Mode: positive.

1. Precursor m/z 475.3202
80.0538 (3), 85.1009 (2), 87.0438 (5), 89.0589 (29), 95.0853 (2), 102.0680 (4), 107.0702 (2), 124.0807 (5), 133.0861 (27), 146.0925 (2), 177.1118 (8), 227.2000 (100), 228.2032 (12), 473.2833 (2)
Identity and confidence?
Small ions: 133.0861 C6H13O3+, 89.0589 C4H9O2+. Often a marker: 133.0861 (polyethylene glycol unit), 89.0589 (polyethylene glycol unit); isomers are possible. No formula scored well. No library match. RT 262 s.

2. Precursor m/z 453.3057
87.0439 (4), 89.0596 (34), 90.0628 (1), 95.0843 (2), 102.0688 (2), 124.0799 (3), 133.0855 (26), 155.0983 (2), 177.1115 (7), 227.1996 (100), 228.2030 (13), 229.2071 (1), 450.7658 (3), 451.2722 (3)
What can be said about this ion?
Candidate ion formulas, none certain: C22H45O9+, score 0.63. If right, neutral C22H44O9, [M+H]+. Assuming C22H45O9+: peaks explained: 227.1996 C14H27O2+, 177.1115 C8H17O4+, 133.0855 C6H13O3+, 89.0596 C4H9O2+, 87.0439 C4H7O2+. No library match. RT 263 s.

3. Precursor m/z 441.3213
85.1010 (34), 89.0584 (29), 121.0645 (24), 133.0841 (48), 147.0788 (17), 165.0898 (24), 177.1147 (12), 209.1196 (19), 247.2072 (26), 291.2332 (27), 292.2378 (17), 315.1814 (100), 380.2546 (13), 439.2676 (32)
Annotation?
Composition C25H45O6+; not identified further. A better scan would help confirm this. RT 293 s.

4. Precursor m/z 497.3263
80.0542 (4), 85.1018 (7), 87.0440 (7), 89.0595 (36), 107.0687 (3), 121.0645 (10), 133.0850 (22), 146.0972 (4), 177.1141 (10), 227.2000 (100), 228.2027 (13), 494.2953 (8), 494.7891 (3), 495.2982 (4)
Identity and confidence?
Small ions: 89.0595 C4H9O2+, 87.0440 C4H7O2+, 85.1018 C6H13+. Often a marker: 89.0595 (polyethylene glycol unit); isomers are possible. No formula scored well. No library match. RT 262 s.

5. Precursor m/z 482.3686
89.0598 (2), 133.0848 (2), 177.1132 (1), 227.2001 (100, C14H27O2+), 228.2040 (16), 229.2047 (1), 465.3415 (3)
Best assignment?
Likely CCCCCCCCCCCC(=O)OCCOCCOCCOCCOCCOCCO or a close isomer (C24H48O8, [M+NH4]+). Class: Fatty Acyls. Estimated probability 0.77. RT 279 s.
Structure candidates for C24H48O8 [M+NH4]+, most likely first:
  CCCCCCCCCCCC(=O)OCCOCCOCCOCCOCCOCCO 77%
  something else 23%

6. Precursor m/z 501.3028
227.2006 (1, C14H27O2+), 261.1299 (1, C10H22NaO6+), 275.1098 (2, C10H20NaO7+), 301.1241 (1, C12H22NaO7+), 319.1362 (11), 320.1397 (1), 443.2990 (7), 444.3011 (1), 457.2762 (1), 501.3032 (100, C24H46NaO9+ (precursor))
Best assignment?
Likely CCCCCCCCCCCC(=O)OCCOCCOCCOCCOCCOCC(=O)O or a close isomer (C24H46O9, [M+Na]+). Class: Carboxylic acids and derivatives. Estimated probability 0.73. RT 279 s.
Structure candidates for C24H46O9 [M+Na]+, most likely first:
  CCCCCCCCCCCC(=O)OCCOCCOCCOCCOCCOCC(=O)O 73%
  something else 27%

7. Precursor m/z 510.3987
85.0998 (2), 89.0586 (3), 95.0848 (1), 103.0384 (1), 109.1017 (1), 133.0852 (2), 227.2012 (2), 255.2312 (100, C16H31O2+), 256.2349 (19), 257.2308 (1), 493.3730 (2)
Annotation?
Tentatively CCCCCCCCCCCCCC(=O)OCCOCCOCCOCCOCCOCCO or a related isomer (C26H52O8, [M+NH4]+). Class: Fatty Acyls. Estimated probability 0.59. RT 320 s.
Structure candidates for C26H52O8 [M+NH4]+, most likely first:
  CCCCCCCCCCCCCC(=O)OCCOCCOCCOCCOCCOCCO 59%
  something else 41%

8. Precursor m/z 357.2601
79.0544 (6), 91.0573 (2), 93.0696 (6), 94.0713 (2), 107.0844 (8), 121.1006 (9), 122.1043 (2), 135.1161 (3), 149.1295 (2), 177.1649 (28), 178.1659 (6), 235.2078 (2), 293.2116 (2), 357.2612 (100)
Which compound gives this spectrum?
Composition C18H38NaO5+; not identified further. Another ion of the same compound would help confirm this. RT 255 s.

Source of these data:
Sample origin: Homo sapiens
Instrument: maXis
Preparation in this study: Fecal samples extracted with ethanol; C18 reversed-phase UPLC on a Bruker maXis Impact, positive-mode LC-MS/MS.
Study design: Fecal samples from American Gut Project participants, a subset chosen for high or low plant consumption.
Extract: ethanol
Method: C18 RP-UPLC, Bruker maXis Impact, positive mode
Material: feces
Project: AGP high/low plant consumption subset
Tags: fecal, human
Repository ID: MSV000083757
